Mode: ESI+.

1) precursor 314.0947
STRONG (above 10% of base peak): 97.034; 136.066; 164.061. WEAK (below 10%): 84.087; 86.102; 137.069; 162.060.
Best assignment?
[M+H]+ of C11H15N5O4S; best candidate, uncertain: 5'-Deoxy-5'-(methylsulfinyl)adenosine, C[S+]([O-])CC1OC(n2cnc3c(N)ncnc32)C(O)C1O. Likely class: 5'-deoxyribonucleosides. This scan alone may not settle the call. Estimated probability 0.66. RT 42 s.
Fragment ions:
  162.060 C6H12NO2S+
Structure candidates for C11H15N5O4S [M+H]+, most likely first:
  66% 5'-Deoxy-5'-(methylsulfinyl)adenosine, C[S+]([O-])CC1OC(n2cnc3c(N)ncnc32)C(O)C1O
  34% not listed

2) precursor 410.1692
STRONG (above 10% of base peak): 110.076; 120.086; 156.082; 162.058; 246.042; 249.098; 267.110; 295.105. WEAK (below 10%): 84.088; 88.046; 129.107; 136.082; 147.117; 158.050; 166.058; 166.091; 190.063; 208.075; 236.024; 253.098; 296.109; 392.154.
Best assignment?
Fragments with one fitting formula: 156.082 C11H10N+, 147.117 C11H15+. No formula scored well. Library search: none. RT 55 s.

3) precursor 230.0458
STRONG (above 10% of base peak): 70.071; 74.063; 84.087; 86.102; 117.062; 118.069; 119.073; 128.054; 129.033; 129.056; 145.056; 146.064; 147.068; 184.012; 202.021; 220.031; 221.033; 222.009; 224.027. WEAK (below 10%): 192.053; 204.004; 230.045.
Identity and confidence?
No formula scored well. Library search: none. RT 76 s.

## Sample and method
Source: Mus musculus
Acquired on: impact
Latitude and longitude as deposited: 32.84 N, 117.26 W
Method: LC-MS C18 positive ESI, maXis Impact
Extract: 50% methanol
Treatment: Trypanosoma cruzi infection (CL+Luc)
Time: day 21 post-infection
Infection phase: post
Material: feces
Health: Chagas disease (infected)
Keywords: Chagas, fecal, Trypanosoma cruzi
